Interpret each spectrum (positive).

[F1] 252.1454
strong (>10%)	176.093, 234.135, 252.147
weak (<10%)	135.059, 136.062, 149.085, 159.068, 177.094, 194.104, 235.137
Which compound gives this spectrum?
Likely formula C11H17N5O2 ([M+H]+, ion C11H18N5O2+). Confidence 0.75. Observed at 0.8 min.
Annotated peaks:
- 252.147: C11H18N5O2+ precursor
- 234.135: C11H16N5O+ (loss of H2O)
- 194.104: C8H12N5O+ (loss of C3H6O)
- 176.093: C8H10N5+ (loss of C3H8O2)
- 136.062: C5H6N5+
Candidates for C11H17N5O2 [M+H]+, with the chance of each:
- 1-[[9-[(2R)-2-hydroxypropyl]purin-6-yl]amino]propan-2-ol, CC(O)CNc1ncnc2c1ncn2CC(C)O 44%
- none of these 56%

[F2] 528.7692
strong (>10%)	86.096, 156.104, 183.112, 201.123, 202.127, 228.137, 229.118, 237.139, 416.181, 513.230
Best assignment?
By mass alone: 156.104 C8H14NO2+, 86.096 C5H12N+. No formula scored well. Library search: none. Observed at 3.1 min.

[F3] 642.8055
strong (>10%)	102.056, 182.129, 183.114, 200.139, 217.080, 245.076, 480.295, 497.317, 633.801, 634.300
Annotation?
By mass alone: 102.056 C4H8NO2+. No formula scored well. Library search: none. Observed at 3.3 min.

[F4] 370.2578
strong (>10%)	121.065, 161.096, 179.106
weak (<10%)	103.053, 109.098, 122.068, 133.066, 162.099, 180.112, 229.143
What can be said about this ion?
Best ion formula, uncertain: C20H36NO5+. Confidence 0.62. Observed at 3.3 min.
Annotated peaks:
- 179.106: C11H15O2+
- 161.096: C11H13O+
- 133.066: C9H9O+
- 121.065: C8H9O+
- 103.053: C8H7+

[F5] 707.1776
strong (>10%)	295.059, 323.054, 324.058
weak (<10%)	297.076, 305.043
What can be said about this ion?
Best ion formula, uncertain: C32H35O18+. Confidence 0.80. Observed at 3.5 min.
Annotated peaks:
- 323.054: C18H11O6+
- 295.059: C17H11O5+

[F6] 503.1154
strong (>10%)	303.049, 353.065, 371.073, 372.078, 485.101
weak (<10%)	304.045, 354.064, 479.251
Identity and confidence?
Precursor loses C5H8O4 to 371.073. Formula candidates: C19H23N2O14+ (score 0.22, explains 93%). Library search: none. Observed at 3.5 min.

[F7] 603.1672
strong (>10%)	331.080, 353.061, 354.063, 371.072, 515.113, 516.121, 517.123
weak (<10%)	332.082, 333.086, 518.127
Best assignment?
Best ion formula, uncertain: C27H32NaO14+. This ion alone may not settle the call. Confidence 0.81. Observed at 3.7 min.
Annotated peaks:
- 371.072: C17H16NaO8+
- 353.061: C17H14NaO7+

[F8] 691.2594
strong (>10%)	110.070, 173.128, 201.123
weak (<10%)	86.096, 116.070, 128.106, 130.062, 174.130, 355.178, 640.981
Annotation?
By mass alone: 116.070 C5H10NO2+, 86.096 C5H12N+. No formula scored well. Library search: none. Observed at 3.7 min.

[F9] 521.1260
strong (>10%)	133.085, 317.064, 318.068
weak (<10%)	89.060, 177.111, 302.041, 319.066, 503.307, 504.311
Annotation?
Likely formula C24H24O13 ([M+H]+, ion C24H25O13+). Likely class: Flavonoids. Confidence 0.71. Observed at 3.7 min.
Annotated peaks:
- 317.064: C16H13O7+
- 177.111: C8H17O4+
- 133.085: C6H13O3+
- 89.060: C4H9O2+

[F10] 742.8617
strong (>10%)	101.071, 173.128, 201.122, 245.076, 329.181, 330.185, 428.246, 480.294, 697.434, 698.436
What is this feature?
By mass alone: 101.071 C4H9N2O+. No formula scored well. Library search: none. Observed at 3.7 min.

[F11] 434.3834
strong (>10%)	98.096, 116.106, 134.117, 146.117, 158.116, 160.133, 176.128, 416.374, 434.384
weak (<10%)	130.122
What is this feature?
Likely formula C24H51NO5 ([M+H]+, ion C24H52NO5+). Confidence 0.76. Observed at 6.8 min.
Annotated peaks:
- 434.384: C24H52NO5+ precursor
- 416.374: C24H50NO4+ (loss of H2O)
- 176.128: C8H18NO3+
- 160.133: C8H18NO2+
- 158.116: C8H16NO2+
- 146.117: C7H16NO2+
- 134.117: C6H16NO2+
- 130.122: C7H16NO+
- 116.106: C6H14NO+
- 98.096: C6H12N+

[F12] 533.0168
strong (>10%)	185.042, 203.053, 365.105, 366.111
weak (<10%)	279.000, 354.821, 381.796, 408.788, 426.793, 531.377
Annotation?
Formula candidates: C25H19BrNaO7+ (score 0.09, explains 73%). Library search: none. Observed at 10.3 min.

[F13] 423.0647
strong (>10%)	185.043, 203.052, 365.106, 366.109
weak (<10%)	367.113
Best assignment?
Formula candidates: C14H21ClNaO11+ (score 0.11, explains 78%). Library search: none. Observed at 11.8 min.

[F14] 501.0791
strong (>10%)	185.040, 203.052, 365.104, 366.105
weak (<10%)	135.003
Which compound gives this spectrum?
Formula candidates: C19H21N2O12S+ (score 0.11, explains 100%). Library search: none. Observed at 12.0 min.

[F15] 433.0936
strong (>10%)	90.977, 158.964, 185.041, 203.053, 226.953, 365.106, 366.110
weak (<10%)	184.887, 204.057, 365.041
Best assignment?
Formula candidates: C14H23N2NaO10P+ (score 0.23, explains 94%). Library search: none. Observed at 13.2 min.

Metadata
Source given for the study: food metagenome
Acquired on: maXis
Study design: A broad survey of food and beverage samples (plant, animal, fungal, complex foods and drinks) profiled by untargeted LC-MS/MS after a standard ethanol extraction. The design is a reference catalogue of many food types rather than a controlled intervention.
Material: Coconut_milk_liquid_expressed_from_grated_coconut_meat_water_added
Setting: solid material, frozen
Method: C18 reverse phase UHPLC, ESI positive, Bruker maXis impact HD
Extract: ethanol-water (19:1)
Food category: food_source_plant
Project: GFOP - Food - Beverage - Data set 1
Tags: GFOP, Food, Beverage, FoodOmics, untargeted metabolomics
